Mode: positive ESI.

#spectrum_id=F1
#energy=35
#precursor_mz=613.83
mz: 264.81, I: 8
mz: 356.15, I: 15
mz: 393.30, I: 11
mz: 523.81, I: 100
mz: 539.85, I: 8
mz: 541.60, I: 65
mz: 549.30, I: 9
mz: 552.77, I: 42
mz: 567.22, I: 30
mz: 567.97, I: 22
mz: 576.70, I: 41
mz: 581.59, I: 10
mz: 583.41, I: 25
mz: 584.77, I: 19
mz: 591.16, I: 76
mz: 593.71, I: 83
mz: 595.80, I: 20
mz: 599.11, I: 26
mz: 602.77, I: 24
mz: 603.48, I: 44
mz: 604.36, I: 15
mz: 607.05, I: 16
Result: Reads as inorganic or metal-containing ion. Confidence 0.65. Observed at 6334 s.

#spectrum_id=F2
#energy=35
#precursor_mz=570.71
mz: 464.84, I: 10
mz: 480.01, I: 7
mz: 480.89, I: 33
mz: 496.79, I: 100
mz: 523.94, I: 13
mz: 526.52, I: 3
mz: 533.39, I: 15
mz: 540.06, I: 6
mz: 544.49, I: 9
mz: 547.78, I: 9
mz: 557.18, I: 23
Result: Reads as inorganic or metal-containing ion. Confidence 0.65. Observed at 6336 s.

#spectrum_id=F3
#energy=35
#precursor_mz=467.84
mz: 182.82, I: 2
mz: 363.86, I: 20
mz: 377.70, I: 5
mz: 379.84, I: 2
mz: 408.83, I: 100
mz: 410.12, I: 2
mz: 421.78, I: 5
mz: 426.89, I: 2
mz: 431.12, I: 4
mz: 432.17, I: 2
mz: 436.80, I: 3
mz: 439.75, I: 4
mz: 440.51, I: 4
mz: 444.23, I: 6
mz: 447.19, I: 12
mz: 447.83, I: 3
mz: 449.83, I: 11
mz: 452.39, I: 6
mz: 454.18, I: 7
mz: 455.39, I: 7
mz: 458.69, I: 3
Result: Reads as inorganic or metal-containing ion. Confidence 0.65. Observed at 6336 s.

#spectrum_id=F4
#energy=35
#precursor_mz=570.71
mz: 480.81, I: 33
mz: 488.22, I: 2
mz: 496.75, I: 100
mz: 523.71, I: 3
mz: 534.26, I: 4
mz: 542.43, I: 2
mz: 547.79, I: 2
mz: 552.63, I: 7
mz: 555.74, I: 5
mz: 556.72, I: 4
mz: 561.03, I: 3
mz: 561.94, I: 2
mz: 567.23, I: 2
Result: Reads as inorganic or metal-containing ion. Confidence 0.65. Observed at 6338 s.

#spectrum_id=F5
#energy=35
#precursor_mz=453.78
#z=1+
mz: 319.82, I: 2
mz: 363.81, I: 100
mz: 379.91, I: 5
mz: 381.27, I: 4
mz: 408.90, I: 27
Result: Reads as inorganic or metal-containing ion. Confidence 0.65. Observed at 6342 s.

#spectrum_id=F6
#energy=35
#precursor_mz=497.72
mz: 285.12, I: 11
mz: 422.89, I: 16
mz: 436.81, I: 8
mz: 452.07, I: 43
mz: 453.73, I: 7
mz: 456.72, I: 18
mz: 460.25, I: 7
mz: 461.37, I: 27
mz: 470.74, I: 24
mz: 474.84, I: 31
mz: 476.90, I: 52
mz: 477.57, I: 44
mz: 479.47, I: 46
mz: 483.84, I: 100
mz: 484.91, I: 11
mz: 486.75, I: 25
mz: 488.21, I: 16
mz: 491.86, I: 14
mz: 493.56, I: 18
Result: Reads as inorganic or metal-containing ion. Confidence 0.65. Observed at 6343 s.

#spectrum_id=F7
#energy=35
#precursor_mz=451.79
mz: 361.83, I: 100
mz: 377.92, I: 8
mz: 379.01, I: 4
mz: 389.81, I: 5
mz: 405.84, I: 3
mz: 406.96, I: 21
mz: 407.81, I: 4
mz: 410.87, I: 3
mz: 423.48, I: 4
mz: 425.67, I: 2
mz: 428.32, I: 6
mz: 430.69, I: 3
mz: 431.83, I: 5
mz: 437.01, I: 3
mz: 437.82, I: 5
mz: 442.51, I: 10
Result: Reads as inorganic or metal-containing ion. Confidence 0.65. Observed at 6343 s.

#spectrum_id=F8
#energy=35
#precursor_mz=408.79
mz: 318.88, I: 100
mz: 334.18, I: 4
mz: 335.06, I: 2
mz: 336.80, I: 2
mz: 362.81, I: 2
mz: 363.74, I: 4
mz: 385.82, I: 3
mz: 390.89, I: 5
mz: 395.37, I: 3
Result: Reads as inorganic or metal-containing ion. Confidence 0.65. Observed at 6343 s.

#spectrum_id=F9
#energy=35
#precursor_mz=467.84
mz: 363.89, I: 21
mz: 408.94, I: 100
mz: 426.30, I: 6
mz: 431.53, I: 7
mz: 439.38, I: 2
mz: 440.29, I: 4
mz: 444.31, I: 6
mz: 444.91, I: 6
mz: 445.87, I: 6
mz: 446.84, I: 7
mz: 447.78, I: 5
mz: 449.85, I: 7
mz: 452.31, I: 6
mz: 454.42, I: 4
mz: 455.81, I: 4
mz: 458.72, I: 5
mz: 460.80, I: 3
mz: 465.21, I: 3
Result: Reads as inorganic or metal-containing ion. Confidence 0.65. Observed at 6348 s.

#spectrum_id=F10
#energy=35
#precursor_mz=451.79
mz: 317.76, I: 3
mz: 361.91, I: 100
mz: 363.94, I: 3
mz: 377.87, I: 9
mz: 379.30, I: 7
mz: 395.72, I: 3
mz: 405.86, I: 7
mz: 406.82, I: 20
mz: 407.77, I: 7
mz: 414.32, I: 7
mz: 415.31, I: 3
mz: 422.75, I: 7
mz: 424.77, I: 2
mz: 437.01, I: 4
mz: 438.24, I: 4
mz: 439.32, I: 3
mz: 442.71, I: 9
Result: Reads as inorganic or metal-containing ion. Confidence 0.65. Observed at 6350 s.

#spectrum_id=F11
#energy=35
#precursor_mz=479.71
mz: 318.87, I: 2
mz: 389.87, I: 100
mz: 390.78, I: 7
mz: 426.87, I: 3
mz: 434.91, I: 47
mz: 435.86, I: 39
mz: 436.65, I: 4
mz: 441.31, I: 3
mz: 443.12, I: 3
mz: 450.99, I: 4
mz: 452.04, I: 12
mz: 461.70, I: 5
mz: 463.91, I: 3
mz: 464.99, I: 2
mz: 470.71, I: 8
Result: Reads as inorganic or metal-containing ion. Confidence 0.65. The spectrum may be mixed. Observed at 6352 s.

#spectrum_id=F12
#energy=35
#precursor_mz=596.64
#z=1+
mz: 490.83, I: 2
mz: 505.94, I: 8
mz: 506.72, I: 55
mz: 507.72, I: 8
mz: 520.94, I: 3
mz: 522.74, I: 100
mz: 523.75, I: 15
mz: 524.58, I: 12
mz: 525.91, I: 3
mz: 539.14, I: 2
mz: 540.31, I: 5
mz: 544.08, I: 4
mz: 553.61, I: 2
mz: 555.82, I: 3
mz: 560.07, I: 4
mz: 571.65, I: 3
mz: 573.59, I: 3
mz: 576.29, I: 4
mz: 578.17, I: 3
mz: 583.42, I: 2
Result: Reads as inorganic or metal-containing ion. Confidence 0.65. Observed at 6352 s.

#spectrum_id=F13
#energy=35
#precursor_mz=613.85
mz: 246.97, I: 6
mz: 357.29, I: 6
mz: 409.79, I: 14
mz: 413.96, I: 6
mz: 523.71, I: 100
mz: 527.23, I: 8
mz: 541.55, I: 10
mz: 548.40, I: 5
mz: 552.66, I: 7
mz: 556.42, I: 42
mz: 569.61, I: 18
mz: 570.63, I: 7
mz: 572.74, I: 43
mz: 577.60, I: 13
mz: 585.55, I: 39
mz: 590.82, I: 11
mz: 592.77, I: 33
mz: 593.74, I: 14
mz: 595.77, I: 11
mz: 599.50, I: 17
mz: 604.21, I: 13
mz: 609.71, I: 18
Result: Reads as inorganic or metal-containing ion. Confidence 0.65. The spectrum may be mixed. Observed at 6353 s.

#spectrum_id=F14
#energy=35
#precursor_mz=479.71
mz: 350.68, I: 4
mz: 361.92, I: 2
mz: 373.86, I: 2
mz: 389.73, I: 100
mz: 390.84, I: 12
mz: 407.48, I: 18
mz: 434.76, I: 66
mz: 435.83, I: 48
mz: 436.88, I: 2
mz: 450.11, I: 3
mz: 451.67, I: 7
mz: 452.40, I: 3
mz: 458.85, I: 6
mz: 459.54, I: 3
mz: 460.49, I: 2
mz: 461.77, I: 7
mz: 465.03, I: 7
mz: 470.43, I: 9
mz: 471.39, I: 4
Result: Reads as inorganic or metal-containing ion. Confidence 0.65. The spectrum may be mixed. Observed at 6354 s.

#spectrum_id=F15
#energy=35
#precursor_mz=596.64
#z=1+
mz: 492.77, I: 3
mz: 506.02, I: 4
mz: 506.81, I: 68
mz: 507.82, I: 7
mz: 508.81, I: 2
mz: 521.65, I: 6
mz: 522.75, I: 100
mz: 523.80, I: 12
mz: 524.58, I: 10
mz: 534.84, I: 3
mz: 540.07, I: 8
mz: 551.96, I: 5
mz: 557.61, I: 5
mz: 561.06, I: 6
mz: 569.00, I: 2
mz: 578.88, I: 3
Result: Reads as inorganic or metal-containing ion. Confidence 0.65. Observed at 6354 s.

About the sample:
Listed for the study as a whole: food metagenome, blank sample
Instrument: LTQ-FT (Thermo Fisher Scientific)
Run details: food: Bread; organism: food metagenome
Dataset: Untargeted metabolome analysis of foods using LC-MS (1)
